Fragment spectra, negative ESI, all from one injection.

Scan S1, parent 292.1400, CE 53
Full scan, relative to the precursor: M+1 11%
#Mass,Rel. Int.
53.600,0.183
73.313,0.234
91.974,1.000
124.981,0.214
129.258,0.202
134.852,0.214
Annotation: Best ion formula, uncertain: C12H22NO7-. This scan alone may not settle the call. Much of the strong signal is not assigned to this ion. RT = 403 s

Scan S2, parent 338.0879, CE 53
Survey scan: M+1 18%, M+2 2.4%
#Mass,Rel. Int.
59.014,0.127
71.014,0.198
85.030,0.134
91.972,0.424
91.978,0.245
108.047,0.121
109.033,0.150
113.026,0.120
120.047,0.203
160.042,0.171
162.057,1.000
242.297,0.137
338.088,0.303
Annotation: Ion C15H16NO8-, likely [M-H]- of C15H17NO8; structure open. Confidence 0.74. RT = 403 s.
Fragment ions: 59.014 = C2H3O2- | 71.014 = C3H3O2- | 85.030 = C4H5O2- | 108.047 = C6H6NO- | 120.047 = C7H6NO- | 160.042 = C9H6NO2- loss of C6H10O6 | 162.057 = C9H8NO2- loss of C6H8O6 | 338.088 = C15H16NO8- (precursor)

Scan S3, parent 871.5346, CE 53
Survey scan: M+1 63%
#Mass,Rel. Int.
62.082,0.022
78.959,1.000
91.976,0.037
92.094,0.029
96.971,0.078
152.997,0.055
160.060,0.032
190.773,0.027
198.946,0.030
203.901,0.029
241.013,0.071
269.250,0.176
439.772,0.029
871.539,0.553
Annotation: Ion C46H80O13P-, likely [M-H]- of C46H81O13P; structure open. Confidence 0.71. RT = 407 s.
Fragment ions: 78.959 = O3P- | 96.971 = H2O4P- | 152.997 = C3H6O5P- | 241.013 = C6H10O8P- | 269.250 = C17H33O2- | 871.539 = C46H80O13P- (precursor)

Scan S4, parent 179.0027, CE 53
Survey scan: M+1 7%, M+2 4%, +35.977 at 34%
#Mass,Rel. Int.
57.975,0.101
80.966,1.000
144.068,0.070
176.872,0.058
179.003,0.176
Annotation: Likely inorganic or metal-containing ion. Confidence 0.65. RT = 407 s

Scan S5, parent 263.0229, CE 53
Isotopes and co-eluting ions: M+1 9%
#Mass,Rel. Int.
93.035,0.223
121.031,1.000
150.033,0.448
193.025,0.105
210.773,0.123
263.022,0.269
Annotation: Ion C9H11O7S-, likely [M-H]- of C9H12O7S; structure open. This scan alone may not settle the call. Confidence 0.87. RT = 417 s.
Fragment ions: 93.035 = C6H5O- loss of C3H6O6S | 121.031 = C7H5O2- loss of C2H6O5S | 150.033 = C8H6O3-• | 263.022 = C9H11O7S- (precursor)
Structure candidates for C9H12O7S [M-H]-, most likely first: COc1cc(C(O)COS(=O)(=O)O)ccc1O (in silico) (0.13) | 3-methoxy-4-hydroxyphenylglycol sulfate, COc1cc(C(CO)OS(=O)(=O)O)ccc1O (0.10) | COc1cc(C(O)CO)ccc1OS(=O)(=O)O (0.09) | other (0.68)

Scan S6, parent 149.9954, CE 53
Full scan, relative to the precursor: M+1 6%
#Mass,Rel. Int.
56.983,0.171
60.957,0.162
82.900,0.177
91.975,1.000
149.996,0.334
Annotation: Likely inorganic or metal-containing ion. Confidence 0.65. RT = 420 s

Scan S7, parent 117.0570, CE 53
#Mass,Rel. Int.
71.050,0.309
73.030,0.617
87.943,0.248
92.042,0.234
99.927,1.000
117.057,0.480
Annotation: Formula: undetermined. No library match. The spectrum may be mixed. RT = 431 s

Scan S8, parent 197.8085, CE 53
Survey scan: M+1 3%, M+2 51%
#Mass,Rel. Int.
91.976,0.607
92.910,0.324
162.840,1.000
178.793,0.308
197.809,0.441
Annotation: Likely inorganic or metal-containing ion. Confidence 0.65. RT = 434 s

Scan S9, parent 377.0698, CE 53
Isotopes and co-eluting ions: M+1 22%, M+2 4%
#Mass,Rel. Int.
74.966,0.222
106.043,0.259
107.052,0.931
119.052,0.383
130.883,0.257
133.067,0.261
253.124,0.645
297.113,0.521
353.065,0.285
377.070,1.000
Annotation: Best ion formula, uncertain: C18H17O7S-. Confidence 0.66. RT = 434 s.
Fragment ions: 106.043 = C7H6O-• | 107.052 = C7H7O- | 119.052 = C8H7O- | 253.124 = C17H17O2- loss of CO5S | 377.070 = C18H17O7S- (precursor)
Structure candidates for C18H18O7S [M-H]-, most likely first: Enterolactone 3''-sulfate, O=C1OCC(Cc2cccc(OS(=O)(=O)O)c2)C1Cc1cccc(O)c1 (0.43) | Enterolactone 3'-sulfate, O=C1OCC(Cc2cccc(O)c2)C1Cc1cccc(OS(=O)(=O)O)c1 (0.09) | other (0.48)

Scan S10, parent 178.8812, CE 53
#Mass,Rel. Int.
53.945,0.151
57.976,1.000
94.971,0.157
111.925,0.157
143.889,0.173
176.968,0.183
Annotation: Likely inorganic or metal-containing ion. Confidence 0.65. The spectrum may be mixed. RT = 434 s

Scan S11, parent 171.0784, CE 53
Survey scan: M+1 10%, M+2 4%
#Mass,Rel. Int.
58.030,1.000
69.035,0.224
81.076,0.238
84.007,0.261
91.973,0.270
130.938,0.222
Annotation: Formula: undetermined. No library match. RT = 436 s

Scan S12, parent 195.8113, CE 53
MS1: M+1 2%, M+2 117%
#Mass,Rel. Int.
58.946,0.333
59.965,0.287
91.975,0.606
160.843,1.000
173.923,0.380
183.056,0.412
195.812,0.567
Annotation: Likely inorganic or metal-containing ion. Confidence 0.65. RT = 436 s

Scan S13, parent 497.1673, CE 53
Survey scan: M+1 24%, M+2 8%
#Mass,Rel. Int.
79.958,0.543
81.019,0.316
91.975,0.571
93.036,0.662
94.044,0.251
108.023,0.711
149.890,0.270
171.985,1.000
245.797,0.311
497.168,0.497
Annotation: Ion C24H33O7S2-, likely [M-H]- of C24H34O7S2; structure open. Class: Benzene and substituted derivatives. This scan alone may not settle the call. Confidence 0.92. RT = 437 s.
Fragment ions: 81.019 = CH5O4- | 93.036 = C6H5O- | 171.985 = C6H4O4S-• | 497.168 = C24H33O7S2- (precursor)
Structure candidates for C24H34O7S2 [M-H]-, most likely first: 4-dodecyl-2-(4-sulfophenoxy)benzenesulfonic acid, CCCCCCCCCCCCc1ccc(S(=O)(=O)O)c(Oc2ccc(S(=O)(=O)O)cc2)c1 (0.20) | 2-dodecyl-4-(4-sulfophenoxy)benzenesulfonic acid, CCCCCCCCCCCCc1cc(Oc2ccc(S(=O)(=O)O)cc2)ccc1S(=O)(=O)O (0.06) | 2-dodecyl-6-(4-sulfophenoxy)benzenesulfonic acid, CCCCCCCCCCCCc1cccc(Oc2ccc(S(=O)(=O)O)cc2)c1S(=O)(=O)O (0.06) | 2-dodecyl-3-(2-sulfophenoxy)benzenesulfonic acid, CCCCCCCCCCCCc1c(Oc2ccccc2S(=O)(=O)O)cccc1S(=O)(=O)O (0.05) | 5-dodecyl-2-(4-sulfophenoxy)benzenesulfonic acid, CCCCCCCCCCCCc1ccc(Oc2ccc(S(=O)(=O)O)cc2)c(S(=O)(=O)O)c1 (0.03) | other (0.60)

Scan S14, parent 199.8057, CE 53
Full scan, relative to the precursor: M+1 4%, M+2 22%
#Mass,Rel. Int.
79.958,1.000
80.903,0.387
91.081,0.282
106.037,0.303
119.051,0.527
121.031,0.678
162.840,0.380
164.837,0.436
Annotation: Likely inorganic or metal-containing ion. Confidence 0.80. RT = 440 s

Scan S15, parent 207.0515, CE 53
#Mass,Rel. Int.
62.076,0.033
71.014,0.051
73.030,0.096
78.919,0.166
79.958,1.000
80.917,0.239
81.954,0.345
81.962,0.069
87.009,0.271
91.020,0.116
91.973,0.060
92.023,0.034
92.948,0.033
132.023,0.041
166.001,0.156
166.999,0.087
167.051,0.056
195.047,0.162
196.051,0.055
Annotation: Formula: undetermined. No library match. The spectrum may be mixed. RT = 446 s

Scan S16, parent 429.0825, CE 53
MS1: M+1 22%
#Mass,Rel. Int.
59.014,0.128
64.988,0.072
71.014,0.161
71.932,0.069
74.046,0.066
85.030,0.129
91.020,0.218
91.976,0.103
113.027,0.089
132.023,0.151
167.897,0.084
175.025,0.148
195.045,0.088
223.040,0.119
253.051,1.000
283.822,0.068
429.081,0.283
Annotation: Tentatively daidzein-7-o-glucuronide, O=C(O)C1OC(Oc2ccc3c(=O)c(-c4ccc(O)cc4)coc3c2)C(O)C(O)C1O or a related isomer (C21H18O10, [M-H]-). Confidence 0.51. RT = 447 s.
Fragment ions: 59.014 = C2H3O2- | 64.988 = HO4- | 71.014 = C3H3O2- | 85.030 = C4H5O2- | 175.025 = C6H7O6- | 195.045 = C13H7O2- | 253.051 = C15H9O4- loss of C6H8O6 | 429.081 = C21H17O10- (precursor)
Structure candidates for C21H18O10 [M-H]-, most likely first: daidzein-7-o-glucuronide, O=C(O)C1OC(Oc2ccc3c(=O)c(-c4ccc(O)cc4)coc3c2)C(O)C(O)C1O (0.33) | Daidzein 4'-O-glucuronide, O=C(O)C1OC(Oc2ccc(-c3coc4cc(O)ccc4c3=O)cc2)C(O)C(O)C1O (0.13) | other (0.54)

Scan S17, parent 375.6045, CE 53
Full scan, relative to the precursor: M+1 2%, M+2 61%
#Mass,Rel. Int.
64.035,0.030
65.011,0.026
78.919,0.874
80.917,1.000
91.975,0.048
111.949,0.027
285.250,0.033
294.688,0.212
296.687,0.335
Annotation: Likely inorganic or metal-containing ion. Confidence 0.80. RT = 450 s

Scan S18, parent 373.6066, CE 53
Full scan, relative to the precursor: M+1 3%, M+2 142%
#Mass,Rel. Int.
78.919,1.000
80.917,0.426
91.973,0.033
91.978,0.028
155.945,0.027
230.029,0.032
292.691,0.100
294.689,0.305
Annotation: Likely inorganic or metal-containing ion. Confidence 0.80. RT = 450 s

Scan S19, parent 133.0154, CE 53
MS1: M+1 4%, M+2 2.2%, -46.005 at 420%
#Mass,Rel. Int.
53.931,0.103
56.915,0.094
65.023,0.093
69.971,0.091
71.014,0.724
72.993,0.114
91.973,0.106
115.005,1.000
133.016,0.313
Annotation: Mass differences fit H2O to 115.005. Formula: undetermined. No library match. RT = 453 s

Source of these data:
Species: Rattus norvegicus
Instrument: Thermo Q Exactive Orbitrap
Preparation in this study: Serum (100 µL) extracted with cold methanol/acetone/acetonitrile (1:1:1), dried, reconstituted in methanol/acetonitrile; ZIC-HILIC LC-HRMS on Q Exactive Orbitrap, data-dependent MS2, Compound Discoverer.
Treatment: fluoxetine
Health: control (group housed)
Dose: 15 mg/kg/day
Time: 3 weeks treatment
Material: serum
Project: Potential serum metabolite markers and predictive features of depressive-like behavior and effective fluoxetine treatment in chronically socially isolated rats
